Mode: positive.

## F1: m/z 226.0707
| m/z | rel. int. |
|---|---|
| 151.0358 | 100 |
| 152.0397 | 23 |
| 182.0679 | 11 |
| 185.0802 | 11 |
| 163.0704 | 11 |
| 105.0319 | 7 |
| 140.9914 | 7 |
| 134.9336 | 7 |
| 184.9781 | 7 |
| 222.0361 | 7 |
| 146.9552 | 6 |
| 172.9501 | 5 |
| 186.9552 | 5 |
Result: Best ion formula, uncertain: C10H12NO5+. Much of the strong signal is not assigned to this ion. Eluted at 1.8 min.

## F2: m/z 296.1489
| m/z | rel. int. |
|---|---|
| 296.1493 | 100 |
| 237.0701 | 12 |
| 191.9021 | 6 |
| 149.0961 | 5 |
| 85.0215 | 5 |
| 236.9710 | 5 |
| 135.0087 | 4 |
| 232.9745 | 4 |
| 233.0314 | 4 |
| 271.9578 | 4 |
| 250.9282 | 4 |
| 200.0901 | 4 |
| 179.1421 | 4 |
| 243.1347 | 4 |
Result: Best ion formula, uncertain: C15H22NO5+. This scan alone may not settle the call. Eluted at 2.0 min.

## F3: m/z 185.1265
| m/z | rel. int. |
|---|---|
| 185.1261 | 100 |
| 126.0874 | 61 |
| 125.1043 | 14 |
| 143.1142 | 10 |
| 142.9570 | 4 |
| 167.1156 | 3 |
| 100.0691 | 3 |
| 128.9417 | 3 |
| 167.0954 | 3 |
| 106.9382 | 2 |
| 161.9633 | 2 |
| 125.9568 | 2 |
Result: Composition C9H17N2O2+; not identified further. This scan alone may not settle the call. Eluted at 1.2 min.

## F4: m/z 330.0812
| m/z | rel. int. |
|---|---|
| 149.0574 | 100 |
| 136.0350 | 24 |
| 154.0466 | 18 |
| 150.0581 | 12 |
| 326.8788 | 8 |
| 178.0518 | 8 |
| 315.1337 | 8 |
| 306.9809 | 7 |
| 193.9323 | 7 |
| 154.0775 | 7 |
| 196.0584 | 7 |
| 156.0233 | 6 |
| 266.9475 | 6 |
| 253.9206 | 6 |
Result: Best ion formula, uncertain: C13H16NO9+. This scan alone may not settle the call. Confidence 0.77. Eluted at 1.3 min.
Peaks: m/z 196.0584 C9H10NO4+; m/z 149.0574 C9H9O2+

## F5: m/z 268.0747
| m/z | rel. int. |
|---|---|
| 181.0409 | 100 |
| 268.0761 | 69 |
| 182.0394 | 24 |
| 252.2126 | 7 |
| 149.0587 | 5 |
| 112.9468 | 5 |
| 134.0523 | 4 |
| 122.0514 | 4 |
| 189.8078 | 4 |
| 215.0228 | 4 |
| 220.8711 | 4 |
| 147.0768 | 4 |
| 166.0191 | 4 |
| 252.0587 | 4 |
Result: Tentatively COc1ccc2nc(SCC(N)C(=O)O)[nH]c2c1 (C11H13N3O3S, [M+H]+). This scan alone may not settle the call. Confidence 0.66. Eluted at 1.5 min.
Peaks: m/z 268.0761 C11H14N3O3S+ precursor; m/z 181.0409 C8H9N2OS+ (loss of C3H5NO2); m/z 149.0587 C9H9O2+
Candidates for C11H13N3O3S [M+H]+, with the chance of each: 66% COc1ccc2nc(SCC(N)C(=O)O)[nH]c2c1; 34% not listed

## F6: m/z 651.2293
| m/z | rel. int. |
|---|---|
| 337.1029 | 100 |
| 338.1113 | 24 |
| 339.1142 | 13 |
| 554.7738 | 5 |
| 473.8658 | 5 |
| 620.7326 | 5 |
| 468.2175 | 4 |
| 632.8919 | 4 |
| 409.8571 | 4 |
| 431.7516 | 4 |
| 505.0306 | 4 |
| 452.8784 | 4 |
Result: Candidate ion formulas, none certain: C31H39O15+ (55% of fragment height). Eluted at 1.9 min.

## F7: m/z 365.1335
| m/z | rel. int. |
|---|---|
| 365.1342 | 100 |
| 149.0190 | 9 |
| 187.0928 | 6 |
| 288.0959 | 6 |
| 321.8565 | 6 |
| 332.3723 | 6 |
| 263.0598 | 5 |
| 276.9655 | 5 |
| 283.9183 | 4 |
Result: Best ion formula, uncertain: C20H22NaO5+. This ion alone may not settle the call. Eluted at 1.9 min.

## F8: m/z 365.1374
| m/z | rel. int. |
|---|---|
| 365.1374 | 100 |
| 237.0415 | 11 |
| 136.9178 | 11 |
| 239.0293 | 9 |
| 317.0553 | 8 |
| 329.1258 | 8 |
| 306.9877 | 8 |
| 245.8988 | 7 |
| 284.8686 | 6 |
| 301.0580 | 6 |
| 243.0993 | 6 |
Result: Best ion formula, uncertain: C20H22NaO5+. This ion alone may not settle the call. Eluted at 1.5 min.

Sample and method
Organism: Homo sapiens
MS platform: maXis
Sample: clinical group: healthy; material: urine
Dataset: DrugMetabolism
